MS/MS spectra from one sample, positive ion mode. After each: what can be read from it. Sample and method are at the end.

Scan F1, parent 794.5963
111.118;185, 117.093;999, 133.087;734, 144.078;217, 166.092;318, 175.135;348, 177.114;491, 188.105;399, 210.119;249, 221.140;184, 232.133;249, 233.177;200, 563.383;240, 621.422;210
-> By mass alone: 111.118 C8H15+. No confident formula. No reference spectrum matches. RT 21.8 min.

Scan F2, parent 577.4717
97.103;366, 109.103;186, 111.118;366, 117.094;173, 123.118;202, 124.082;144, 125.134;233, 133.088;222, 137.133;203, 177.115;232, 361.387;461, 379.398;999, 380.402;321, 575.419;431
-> [M+H]+ of C32H64O8; a weak lead is CC(O)CCCCCCCCCCCCCCCCCCCCCC(O)CCOC1OC(CO)C(O)C(O)C1O or something close to it. RT 22.7 min.
Possible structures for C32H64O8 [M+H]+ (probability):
CC(O)CCCCCCCCCCCCCCCCCCCCCC(O)CCOC1OC(CO)C(O)C(O)C1O: 0.24
something else: 0.76
Peak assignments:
m/z 97.103 C7H13+
m/z 109.103 C8H13+
m/z 111.118 C8H15+
m/z 117.094 C6H13O2+
m/z 123.118 C9H15+
m/z 125.134 C9H17+
m/z 137.133 C10H17+
m/z 379.398 C26H51O+

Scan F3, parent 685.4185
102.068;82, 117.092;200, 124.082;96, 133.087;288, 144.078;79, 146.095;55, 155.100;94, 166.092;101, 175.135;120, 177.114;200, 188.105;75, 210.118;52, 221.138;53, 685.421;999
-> No confident formula. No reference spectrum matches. RT 21.9 min.

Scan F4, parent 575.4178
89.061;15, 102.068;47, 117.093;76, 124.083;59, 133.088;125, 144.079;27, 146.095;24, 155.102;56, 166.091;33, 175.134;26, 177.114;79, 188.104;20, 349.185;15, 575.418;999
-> Best ion formula, uncertain: C29H60NaO9+. Another ion of the same compound would help confirm this. RT 22.2 min.
Peak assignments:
m/z 89.061 C4H9O2+
m/z 117.093 C6H13O2+
m/z 175.134 C9H19O3+
m/z 349.185 C14H30NaO8+
m/z 575.418 C29H60NaO9+ precursor

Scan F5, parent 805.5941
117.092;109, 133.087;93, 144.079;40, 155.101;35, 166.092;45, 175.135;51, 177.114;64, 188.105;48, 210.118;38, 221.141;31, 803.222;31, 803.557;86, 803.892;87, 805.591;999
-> No confident formula. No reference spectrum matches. RT 22.1 min.

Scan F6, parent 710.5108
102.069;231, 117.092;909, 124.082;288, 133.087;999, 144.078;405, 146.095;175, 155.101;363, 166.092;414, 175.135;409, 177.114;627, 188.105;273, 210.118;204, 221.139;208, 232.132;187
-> Best ion formula, uncertain: C36H72NO12+. The call may need more than this one scan. RT 22.1 min.
Possible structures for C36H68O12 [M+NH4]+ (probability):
CCCCCCCCCCCC(=O)OCCOCCOCCOCCOCCOCCOCCOC(=O)CCCCCCCCC(=O)O (in silico): 0.10
something else: 0.90
Peak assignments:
m/z 117.092 C6H13O2+
m/z 175.135 C9H19O3+

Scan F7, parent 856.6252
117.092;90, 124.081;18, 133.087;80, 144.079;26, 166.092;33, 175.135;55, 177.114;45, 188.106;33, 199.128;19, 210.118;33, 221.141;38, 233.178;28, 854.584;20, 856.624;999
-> No confident formula. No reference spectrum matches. RT 21.7 min.

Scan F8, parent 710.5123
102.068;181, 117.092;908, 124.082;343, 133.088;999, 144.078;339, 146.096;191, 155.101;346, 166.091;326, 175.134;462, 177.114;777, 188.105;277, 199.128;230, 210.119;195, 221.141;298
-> No confident formula. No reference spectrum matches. RT 21.9 min.

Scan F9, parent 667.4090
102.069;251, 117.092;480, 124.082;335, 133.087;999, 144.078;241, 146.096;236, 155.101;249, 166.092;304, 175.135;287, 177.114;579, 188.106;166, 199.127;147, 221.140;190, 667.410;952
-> No confident formula. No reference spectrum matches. RT 21.9 min.

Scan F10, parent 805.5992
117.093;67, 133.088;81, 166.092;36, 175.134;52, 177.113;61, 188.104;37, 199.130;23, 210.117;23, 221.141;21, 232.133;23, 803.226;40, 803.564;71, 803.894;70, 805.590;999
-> No confident formula. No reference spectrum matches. RT 22.2 min.

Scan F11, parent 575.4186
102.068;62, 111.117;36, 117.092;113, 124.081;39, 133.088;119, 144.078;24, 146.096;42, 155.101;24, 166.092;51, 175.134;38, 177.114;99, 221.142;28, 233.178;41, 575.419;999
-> Likely formula C29H60O9 ([M+Na]+, ion C29H60NaO9+). Another ion of the same compound would help confirm this. RT 22.3 min.
Peak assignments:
m/z 111.117 C8H15+
m/z 117.092 C6H13O2+
m/z 175.134 C9H19O3+
m/z 575.419 C29H60NaO9+ precursor

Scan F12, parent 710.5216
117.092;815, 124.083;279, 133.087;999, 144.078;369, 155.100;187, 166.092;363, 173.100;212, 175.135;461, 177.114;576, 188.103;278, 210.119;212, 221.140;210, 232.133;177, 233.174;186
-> No confident formula. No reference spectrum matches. RT 22.5 min.

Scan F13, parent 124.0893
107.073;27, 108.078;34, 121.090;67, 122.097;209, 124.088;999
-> Best ion formula, uncertain: C6H10N3+. RT 23.0 min.

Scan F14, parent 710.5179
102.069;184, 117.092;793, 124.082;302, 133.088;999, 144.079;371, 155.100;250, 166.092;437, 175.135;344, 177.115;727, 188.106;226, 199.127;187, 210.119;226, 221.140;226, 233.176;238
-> No confident formula. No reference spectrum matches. RT 22.2 min.

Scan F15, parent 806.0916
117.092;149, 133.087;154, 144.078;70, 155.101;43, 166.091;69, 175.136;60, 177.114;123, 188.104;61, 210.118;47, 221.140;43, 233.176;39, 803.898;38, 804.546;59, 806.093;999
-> No confident formula. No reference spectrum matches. RT 21.8 min.

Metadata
Organism: Nostoc calcicola
Instrument: impact
This injection: fraction: BB2
Data set: Fractionation of strain 142 and 5
Repository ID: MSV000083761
